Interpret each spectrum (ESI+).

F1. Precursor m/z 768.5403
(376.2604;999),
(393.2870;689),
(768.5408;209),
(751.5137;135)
Ion C42H70N7O6+, likely [2M+NH4]+ of C21H33N3O3; structure open. Another ion of the same compound would help confirm this. RT = 36 s.
Peak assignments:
  376.2604 = C21H34N3O3+
  393.2870 = C21H37N4O3+
  751.5137 = C42H67N6O6+ (loss of NH3)
  768.5408 = C42H70N7O6+ (precursor)

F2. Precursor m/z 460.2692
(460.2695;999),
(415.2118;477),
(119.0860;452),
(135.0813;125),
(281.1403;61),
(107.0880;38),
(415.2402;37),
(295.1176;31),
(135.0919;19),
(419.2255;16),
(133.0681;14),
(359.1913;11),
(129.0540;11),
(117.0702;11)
Tentative composition C26H38NO6+. RT = 41 s.
Peak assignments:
  119.0860 = C9H11+
  135.0813 = C9H11O+
  281.1403 = C15H21O5+
  295.1176 = C15H19O6+
  415.2118 = C24H31O6+ (loss of C2H7N)
  460.2695 = C26H38NO6+ (precursor)

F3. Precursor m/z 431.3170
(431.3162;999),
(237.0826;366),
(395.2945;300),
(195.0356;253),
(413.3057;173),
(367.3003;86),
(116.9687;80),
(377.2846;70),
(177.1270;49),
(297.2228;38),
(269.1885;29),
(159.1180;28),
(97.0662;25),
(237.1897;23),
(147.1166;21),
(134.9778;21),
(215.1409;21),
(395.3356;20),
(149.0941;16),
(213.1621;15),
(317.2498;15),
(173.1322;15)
Tentative composition C27H43O4+. This scan alone may not settle the call. RT = 46 s.
Peak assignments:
  147.1166 = C11H15+
  173.1322 = C13H17+
  177.1270 = C12H17O+
  297.2228 = C21H29O+
  317.2498 = C21H33O2+
  367.3003 = C26H39O+ (loss of CH2O2 + H2O)
  377.2846 = C27H37O+ (loss of 3 H2O)
  395.2945 = C27H39O2+ (loss of 2 H2O)
  413.3057 = C27H41O3+ (loss of H2O)
  431.3162 = C27H43O4+ (precursor)

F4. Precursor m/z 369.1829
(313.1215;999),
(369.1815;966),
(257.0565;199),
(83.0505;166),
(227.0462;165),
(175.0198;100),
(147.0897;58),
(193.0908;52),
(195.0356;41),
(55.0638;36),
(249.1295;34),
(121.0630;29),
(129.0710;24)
Tentative composition C21H25N2O4+. This scan alone may not settle the call. RT = 50 s

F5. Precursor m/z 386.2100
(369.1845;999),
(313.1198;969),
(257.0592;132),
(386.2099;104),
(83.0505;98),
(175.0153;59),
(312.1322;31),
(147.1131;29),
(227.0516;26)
Tentative composition C19H33NO5P+. RT = 50 s.
Peak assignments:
  175.0153 = C6H8O4P+
  313.1198 = C15H22O5P+ (loss of C4H11N)
  369.1845 = C19H30O5P+ (loss of NH3)
  386.2099 = C19H33NO5P+ (precursor)

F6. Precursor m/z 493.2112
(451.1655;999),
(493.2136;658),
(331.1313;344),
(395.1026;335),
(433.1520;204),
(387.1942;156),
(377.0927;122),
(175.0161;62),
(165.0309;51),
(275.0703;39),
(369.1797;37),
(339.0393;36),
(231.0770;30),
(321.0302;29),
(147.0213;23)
Tentative composition C22H39O8P2+. Another ion of the same compound would help confirm this. RT = 51 s.
Peak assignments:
  165.0309 = C5H10O4P+
  175.0161 = C6H8O4P+
  377.0927 = C15H23O7P2+
  395.1026 = C15H25O8P2+ (loss of C7H14)
  433.1520 = C19H31O7P2+ (loss of C3H8O)
  451.1655 = C19H33O8P2+ (loss of C3H6)
  493.2136 = C22H39O8P2+ (precursor)

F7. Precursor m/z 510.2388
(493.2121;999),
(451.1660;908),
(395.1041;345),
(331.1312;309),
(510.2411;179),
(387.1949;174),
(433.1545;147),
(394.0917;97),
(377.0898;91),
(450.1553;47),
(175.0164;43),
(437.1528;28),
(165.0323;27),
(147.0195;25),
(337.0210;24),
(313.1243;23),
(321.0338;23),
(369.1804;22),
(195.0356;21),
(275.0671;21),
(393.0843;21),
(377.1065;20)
Ion C22H42NO8P2+, likely [M+NH4]+ of C22H38O8P2; structure open. This scan alone may not settle the call. RT = 51 s.
Peak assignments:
  175.0164 = C6H8O4P+
  395.1041 = C15H25O8P2+
  433.1545 = C19H31O7P2+ (loss of C3H11NO)
  451.1660 = C19H33O8P2+ (loss of C3H9N)
  493.2121 = C22H39O8P2+ (loss of NH3)
  510.2411 = C22H42NO8P2+ (precursor)

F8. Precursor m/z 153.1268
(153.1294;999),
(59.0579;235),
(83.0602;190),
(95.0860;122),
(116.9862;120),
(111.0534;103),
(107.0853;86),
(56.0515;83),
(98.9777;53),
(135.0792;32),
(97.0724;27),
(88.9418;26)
Mass differences fit C2H6O to 107.0853. Small ions: 107.0853 C8H11+, 95.0860 C7H11+, 83.0602 C4H7N2+. No formula scored well. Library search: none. RT = 52 s

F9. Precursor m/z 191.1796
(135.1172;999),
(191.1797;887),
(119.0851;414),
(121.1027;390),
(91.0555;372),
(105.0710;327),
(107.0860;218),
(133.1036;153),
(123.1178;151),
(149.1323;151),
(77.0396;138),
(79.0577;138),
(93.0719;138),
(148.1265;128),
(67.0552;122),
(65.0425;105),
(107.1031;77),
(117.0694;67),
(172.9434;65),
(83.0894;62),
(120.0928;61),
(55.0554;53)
The ion is C14H23+. This scan alone may not settle the call. RT = 52 s.
Peak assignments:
  67.0552 = C5H7+
  77.0396 = C6H5+
  107.0860 = C8H11+ (loss of C6H12)
  119.0851 = C9H11+ (loss of C5H12)
  123.1178 = C9H15+ (loss of C5H8)
  135.1172 = C10H15+ (loss of C4H8)
  149.1323 = C11H17+ (loss of C3H6)
  191.1797 = C14H23+ (precursor)

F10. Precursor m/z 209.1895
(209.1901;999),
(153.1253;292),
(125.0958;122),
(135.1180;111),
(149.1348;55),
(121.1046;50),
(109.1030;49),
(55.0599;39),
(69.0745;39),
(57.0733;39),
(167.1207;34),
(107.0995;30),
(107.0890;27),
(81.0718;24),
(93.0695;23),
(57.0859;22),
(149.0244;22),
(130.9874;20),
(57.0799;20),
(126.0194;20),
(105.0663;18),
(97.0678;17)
The ion is C14H25O+. This scan alone may not settle the call. RT = 52 s

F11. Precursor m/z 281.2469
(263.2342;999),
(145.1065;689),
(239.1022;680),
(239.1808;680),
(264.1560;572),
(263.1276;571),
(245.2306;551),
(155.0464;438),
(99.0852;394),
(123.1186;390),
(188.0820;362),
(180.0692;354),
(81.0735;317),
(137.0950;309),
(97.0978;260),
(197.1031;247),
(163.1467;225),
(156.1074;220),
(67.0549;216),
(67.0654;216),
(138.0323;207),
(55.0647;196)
Small ions: 67.0549 C5H7+. No formula scored well. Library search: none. RT = 53 s

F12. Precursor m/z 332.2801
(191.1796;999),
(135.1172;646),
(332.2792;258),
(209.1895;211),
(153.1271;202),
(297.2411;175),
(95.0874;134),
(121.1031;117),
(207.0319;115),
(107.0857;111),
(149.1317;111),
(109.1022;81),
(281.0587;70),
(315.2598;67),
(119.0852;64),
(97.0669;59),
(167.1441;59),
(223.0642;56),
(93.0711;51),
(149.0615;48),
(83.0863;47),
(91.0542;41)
The ion is C18H38NO4+. This scan alone may not settle the call. RT = 53 s

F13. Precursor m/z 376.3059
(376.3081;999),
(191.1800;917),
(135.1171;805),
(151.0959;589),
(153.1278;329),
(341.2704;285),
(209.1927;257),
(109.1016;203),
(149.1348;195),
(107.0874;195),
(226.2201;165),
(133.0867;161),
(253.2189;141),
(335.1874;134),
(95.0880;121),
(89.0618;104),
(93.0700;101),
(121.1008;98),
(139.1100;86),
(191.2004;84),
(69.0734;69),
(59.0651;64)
Tentative composition C20H42NO5+. RT = 53 s.
Peak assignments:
  93.0700 = C7H9+
  109.1016 = C8H13+
  121.1008 = C9H13+
  135.1171 = C10H15+
  151.0959 = C6H15O4+
  153.1278 = C10H17O+
  191.1800 = C14H23+
  341.2704 = C20H37O4+ (loss of H2O + NH3)
  376.3081 = C20H42NO5+ (precursor)

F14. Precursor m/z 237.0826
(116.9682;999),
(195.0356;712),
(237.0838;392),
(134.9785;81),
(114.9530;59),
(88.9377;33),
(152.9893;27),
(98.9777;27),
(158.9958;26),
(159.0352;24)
Reads as calcium adduct ion (CaC8H21O3S+). RT = 55 s

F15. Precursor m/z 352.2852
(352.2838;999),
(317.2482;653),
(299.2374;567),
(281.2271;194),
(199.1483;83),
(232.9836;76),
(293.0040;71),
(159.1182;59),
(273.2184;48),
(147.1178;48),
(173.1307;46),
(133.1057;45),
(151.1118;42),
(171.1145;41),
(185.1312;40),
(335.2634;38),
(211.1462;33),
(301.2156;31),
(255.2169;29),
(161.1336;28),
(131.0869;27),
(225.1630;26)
The ion is C21H38NO3+. This scan alone may not settle the call. RT = 56 s.
Peak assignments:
  147.1178 = C11H15+
  151.1118 = C10H15O+
  161.1336 = C12H17+
  281.2271 = C21H29+ (loss of H9NO3)
  299.2374 = C21H31O+ (loss of 2 H2O + NH3)
  317.2482 = C21H33O2+ (loss of H2O + NH3)
  352.2838 = C21H38NO3+ (precursor)

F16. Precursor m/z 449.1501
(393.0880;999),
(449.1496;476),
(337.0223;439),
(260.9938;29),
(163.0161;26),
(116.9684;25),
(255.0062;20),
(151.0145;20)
Mass differences fit C4H8 to 393.0880. Formula candidates: C20H25N4O6S+, score 0.20. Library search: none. RT = 56 s

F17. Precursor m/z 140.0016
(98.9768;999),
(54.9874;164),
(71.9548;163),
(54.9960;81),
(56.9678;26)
Reads as inorganic or metal-containing ion. RT = 57 s

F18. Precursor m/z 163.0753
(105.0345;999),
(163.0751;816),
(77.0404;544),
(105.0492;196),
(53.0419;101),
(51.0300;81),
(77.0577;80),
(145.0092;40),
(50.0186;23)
Ion C10H11O2+, likely [M+H]+ of C10H10O2; structure open. This scan alone may not settle the call. RT = 57 s.
Chance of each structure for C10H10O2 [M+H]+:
  Benzoylacetone, CC(=O)CC(=O)c1ccccc1 (28%)
  1-(7-methoxycyclohepta-1,3,4,6-tetraen-1-yl)ethanone, COC1=CC=C=CC=C1C(C)=O (15%)
  [6-(2-methoxyethenyl)cyclohexa-2,4-dien-1-ylidene]methanone, COC=CC1C=CC=CC1=C=O (14%)
  none of these (43%)
Peak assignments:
  105.0345 = C7H5O+ (loss of C3H6O)
  163.0751 = C10H11O2+ (precursor)

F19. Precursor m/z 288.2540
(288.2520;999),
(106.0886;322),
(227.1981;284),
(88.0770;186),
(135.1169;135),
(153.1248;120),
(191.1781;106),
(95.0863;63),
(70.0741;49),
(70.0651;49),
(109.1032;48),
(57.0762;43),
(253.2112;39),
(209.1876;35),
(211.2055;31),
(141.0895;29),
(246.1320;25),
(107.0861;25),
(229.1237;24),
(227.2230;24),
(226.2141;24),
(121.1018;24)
The ion is C16H34NO3+. This scan alone may not settle the call. RT = 58 s

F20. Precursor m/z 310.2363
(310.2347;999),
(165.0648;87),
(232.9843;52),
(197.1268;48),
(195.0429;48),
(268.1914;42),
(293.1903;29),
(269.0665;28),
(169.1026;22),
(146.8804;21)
The ion is C16H33NNaO3+. Another ion of the same compound would help confirm this. RT = 58 s

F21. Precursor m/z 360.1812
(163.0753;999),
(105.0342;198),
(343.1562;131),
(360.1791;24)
[M+NH4]+ of C20H22O5; a weak lead is Di(propylene glycol) dibenzoate, CC(COCC(C)OC(=O)c1ccccc1)OC(=O)c1ccccc1 or something close to it. RT = 58 s.
Chance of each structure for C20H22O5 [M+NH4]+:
  Di(propylene glycol) dibenzoate, CC(COCC(C)OC(=O)c1ccccc1)OC(=O)c1ccccc1 (40%)
  3-(3-benzoyloxypropoxy)propyl benzoate, O=C(OCCCOCCCOC(=O)c1ccccc1)c1ccccc1 (8%)
  2-(2-benzoyloxypropoxy)propyl benzoate, CC(COC(=O)c1ccccc1)OCC(C)OC(=O)c1ccccc1 (4%)
  2-(1-benzoyloxypropan-2-yloxy)propyl benzoate, CC(COC(=O)c1ccccc1)OC(C)COC(=O)c1ccccc1 (3%)
  none of these (45%)
Peak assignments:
  105.0342 = C7H5O+
  163.0753 = C10H11O2+
  343.1562 = C20H23O5+ (loss of NH3)
  360.1791 = C20H26NO5+ (precursor)

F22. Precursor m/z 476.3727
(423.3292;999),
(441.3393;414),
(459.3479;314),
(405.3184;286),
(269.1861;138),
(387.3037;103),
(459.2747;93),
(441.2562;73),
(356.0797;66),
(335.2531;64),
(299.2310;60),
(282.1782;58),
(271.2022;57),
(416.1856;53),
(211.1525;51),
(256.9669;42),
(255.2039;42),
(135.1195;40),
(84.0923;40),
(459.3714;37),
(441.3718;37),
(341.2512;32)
Tentative composition C29H50NO4+. This scan alone may not settle the call. RT = 61 s

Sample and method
Source given for the study: Homo sapiens/Rattus norvegicus
Study design: Plasma from obese breast cancer survivors in a clinical weight loss study (low carbohydrate or low fat diet) was profiled by LC-MS, alongside rat plasma and mammary fat pad tissue from a parallel weight loss model.
Sample metadata: method: QTOF positive mode
Project: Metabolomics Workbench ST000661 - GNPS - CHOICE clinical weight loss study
